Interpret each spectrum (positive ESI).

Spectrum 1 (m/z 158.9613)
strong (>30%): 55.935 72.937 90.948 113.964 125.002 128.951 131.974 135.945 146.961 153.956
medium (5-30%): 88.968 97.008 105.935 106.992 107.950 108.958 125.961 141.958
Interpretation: Likely inorganic or metal-containing ion. RT = 5 s

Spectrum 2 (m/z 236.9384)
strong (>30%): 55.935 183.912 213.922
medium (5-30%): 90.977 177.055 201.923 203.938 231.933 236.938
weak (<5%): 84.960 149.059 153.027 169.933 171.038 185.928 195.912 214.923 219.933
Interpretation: Likely inorganic or metal-containing ion. RT = 6 s

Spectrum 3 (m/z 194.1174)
strong (>30%): 135.044 [C8H7O2+ (loss of C3H9N)] 194.117 [precursor]
medium (5-30%): 58.066 [C3H8N+] 188.925
weak (<5%): 107.049 [C7H7O+ (loss of C4H9NO)] 136.047 141.970 145.028 153.027 170.914 170.973 171.038 177.055
Interpretation: Composition C11H16NO2+; not identified further. A better scan would help confirm this. RT = 3 s.
Structure candidates for C11H16NO2 [M]+, most likely first: (4-carboxyphenyl)methyl-trimethylazanium, C[N+](C)(C)Cc1ccc(C(=O)O)cc1 (0.30); (3-carboxyphenyl)methyl-trimethylazanium, C[N+](C)(C)Cc1cccc(C(=O)O)c1 (0.03); none of these (0.67)

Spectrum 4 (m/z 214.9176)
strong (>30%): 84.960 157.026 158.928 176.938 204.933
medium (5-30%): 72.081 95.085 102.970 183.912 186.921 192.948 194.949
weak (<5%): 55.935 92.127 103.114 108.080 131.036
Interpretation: Likely inorganic or metal-containing ion. RT = 7 s

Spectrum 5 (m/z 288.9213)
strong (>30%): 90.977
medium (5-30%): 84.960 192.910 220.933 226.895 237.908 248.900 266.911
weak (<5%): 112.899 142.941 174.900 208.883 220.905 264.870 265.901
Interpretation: Likely inorganic or metal-containing ion. RT = 6 s

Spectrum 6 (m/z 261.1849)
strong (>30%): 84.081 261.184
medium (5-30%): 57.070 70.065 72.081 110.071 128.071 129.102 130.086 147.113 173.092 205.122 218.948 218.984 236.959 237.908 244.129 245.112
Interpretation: Fragments with one fitting formula: 84.081 C5H10N+, 72.081 C4H10N+, 70.065 C4H8N+, 57.070 C4H9+. RT = 14 s

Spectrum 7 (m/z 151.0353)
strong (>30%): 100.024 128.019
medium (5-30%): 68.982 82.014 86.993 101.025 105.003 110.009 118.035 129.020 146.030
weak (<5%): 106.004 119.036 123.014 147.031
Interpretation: Likely magnesium adduct ion: MgC5H7N2O2+. RT = 14 s

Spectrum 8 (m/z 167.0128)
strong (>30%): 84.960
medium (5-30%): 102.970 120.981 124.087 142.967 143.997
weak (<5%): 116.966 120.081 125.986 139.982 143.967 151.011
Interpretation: Likely calcium adduct ion: CaC5H7N2O2+. RT = 5 s

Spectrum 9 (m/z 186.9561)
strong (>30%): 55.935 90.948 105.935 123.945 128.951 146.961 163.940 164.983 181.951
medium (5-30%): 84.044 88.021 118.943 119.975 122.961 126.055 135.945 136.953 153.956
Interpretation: Likely inorganic or metal-containing ion. RT = 6 s

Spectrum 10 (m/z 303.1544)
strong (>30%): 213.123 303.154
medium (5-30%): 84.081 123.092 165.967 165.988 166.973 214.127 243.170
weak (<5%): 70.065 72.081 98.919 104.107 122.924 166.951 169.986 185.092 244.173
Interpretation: Precursor loses C6H12O6 to 123.092. Formula candidates: C13H23N2O6+ (54% of fragment height). The first would be C13H22N2O6 as [M+H]+. Assuming C13H23N2O6+: main product ions: 213.123 C10H17N2O3+, 185.092 C8H13N2O3+, 123.092 C7H11N2+, 104.107 C5H14NO+, 84.081 C5H10N+, 72.081 C4H10N+, 70.065 C4H8N+. RT = 16 s

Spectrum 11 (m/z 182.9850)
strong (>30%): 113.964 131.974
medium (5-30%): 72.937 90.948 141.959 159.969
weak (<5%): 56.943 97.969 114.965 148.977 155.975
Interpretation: Likely inorganic or metal-containing ion. RT = 5 s

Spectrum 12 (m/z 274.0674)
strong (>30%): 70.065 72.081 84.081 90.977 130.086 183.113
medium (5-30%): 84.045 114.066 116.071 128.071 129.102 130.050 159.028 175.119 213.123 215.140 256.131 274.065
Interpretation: Fragments with one fitting formula: 130.050 C5H8NO3+, 116.071 C5H10NO2+, 84.081 C5H10N+, 84.045 C4H6NO+, 72.081 C4H10N+, 70.065 C4H8N+. RT = 18 s

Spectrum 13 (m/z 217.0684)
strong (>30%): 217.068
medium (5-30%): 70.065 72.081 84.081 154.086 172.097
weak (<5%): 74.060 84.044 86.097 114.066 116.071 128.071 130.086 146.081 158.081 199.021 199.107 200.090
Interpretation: Fragments with one fitting formula: 84.044 C4H6NO+, 74.060 C3H8NO+, 70.065 C4H8N+. RT = 18 s

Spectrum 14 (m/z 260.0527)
strong (>30%): 84.081 [C5H10N+] 86.097 [C5H12N+] 114.066 122.924 132.102 [C6H14NO2+] 260.053 [precursor]
medium (5-30%): 70.065 [C4H8N+] 72.081 [C4H10N+] 80.948 103.123 116.070 [C5H10NO2+] 124.923 129.102 130.086 [C6H12NO2+] 130.097 144.102 147.113 191.077
Interpretation: Likely formula C8H15NO6 ([M+K]+, ion C8H15KNO6+). Another ion of the same compound would help confirm this. RT = 17 s

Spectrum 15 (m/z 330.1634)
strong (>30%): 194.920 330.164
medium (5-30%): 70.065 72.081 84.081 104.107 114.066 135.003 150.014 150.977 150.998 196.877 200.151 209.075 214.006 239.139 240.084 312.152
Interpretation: Precursor loses H2O to 312.152. Fragments with one fitting formula: 104.107 C5H14NO+, 84.081 C5H10N+, 72.081 C4H10N+, 70.065 C4H8N+. RT = 17 s

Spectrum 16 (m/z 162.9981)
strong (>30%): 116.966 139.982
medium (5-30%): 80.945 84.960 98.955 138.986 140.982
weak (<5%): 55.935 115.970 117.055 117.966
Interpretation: Likely inorganic or metal-containing ion. RT = 5 s

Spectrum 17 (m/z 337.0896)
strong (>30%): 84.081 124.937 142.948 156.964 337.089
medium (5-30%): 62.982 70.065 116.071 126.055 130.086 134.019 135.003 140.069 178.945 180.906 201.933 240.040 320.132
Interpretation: Fragments with one fitting formula: 116.071 C5H10NO2+, 84.081 C5H10N+, 70.065 C4H8N+. RT = 17 s

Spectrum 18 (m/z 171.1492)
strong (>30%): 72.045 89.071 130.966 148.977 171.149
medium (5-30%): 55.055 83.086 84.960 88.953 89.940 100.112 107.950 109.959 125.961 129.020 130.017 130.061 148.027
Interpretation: Best ion formula, uncertain: C9H19N2O+. Some main peaks are unassigned, so the spectrum may be mixed. RT = 13 s

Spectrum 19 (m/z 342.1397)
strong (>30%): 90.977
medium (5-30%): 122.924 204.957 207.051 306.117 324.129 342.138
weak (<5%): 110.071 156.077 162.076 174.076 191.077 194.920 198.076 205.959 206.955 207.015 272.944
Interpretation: Likely formula C12H23NO10 ([M+H]+, ion C12H24NO10+). Some main peaks are unassigned, so the spectrum may be mixed. RT = 14 s

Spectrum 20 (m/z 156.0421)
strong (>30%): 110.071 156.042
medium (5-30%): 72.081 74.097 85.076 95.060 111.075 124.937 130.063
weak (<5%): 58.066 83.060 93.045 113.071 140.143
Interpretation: Best ion formula, uncertain: C3H11NO4P+. This spectrum alone may not be enough to confirm it. Some main peaks are unassigned, so the spectrum may be mixed. RT = 15 s

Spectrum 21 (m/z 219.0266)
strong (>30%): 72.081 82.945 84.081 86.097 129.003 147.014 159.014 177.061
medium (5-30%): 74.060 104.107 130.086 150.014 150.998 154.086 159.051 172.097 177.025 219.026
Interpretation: Fragments with one fitting formula: 74.060 C3H8NO+. RT = 16 s

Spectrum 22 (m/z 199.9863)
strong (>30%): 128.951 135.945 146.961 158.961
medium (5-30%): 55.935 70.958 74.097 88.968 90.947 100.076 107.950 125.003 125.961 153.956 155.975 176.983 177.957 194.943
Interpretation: Likely inorganic or metal-containing ion. RT = 4 s

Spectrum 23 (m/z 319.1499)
strong (>30%): 229.118 [C10H17N2O4+ (loss of C3H6O3)] 319.150 [precursor]
medium (5-30%): 70.065 [C4H8N+] 84.081 [C5H10N+] 90.977 139.086 [C7H11N2O+] 181.962 214.006 228.110 [C10H16N2O4+•]
weak (<5%): 114.893 116.071 [C5H10NO2+] 130.086 [C6H12NO2+] 180.904 182.889 182.947 200.115 230.121 301.150
Interpretation: Likely formula C13H22N2O7 ([M+H]+, ion C13H23N2O7+). A better scan would help confirm this. RT = 16 s

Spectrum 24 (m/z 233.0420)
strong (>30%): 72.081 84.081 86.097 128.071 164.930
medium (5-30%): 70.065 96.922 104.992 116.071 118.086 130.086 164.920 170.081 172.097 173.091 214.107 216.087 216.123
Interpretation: Fragments with one fitting formula: 116.071 C5H10NO2+, 84.081 C5H10N+, 72.081 C4H10N+, 70.065 C4H8N+. RT = 17 s

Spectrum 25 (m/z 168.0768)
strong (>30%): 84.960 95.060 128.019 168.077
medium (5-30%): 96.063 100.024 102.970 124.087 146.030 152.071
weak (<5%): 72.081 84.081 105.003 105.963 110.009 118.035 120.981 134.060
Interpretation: Likely Spinacine, O=C(O)C1Cc2[nH]cnc2CN1 (C7H9N3O2, [M+H]+). RT = 14 s

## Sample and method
Species: Mus musculus
Instrument: Q Exactive
Study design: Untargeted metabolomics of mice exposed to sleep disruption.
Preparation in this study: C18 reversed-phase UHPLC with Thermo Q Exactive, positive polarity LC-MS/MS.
Sample metadata: method: C18 reversed-phase UHPLC, positive mode, Q Exactive; treatment: sleep disruption (group not specified); strain: C57BL/6N
Dataset: ONR MouseStudy
Keywords: Sleep disruption
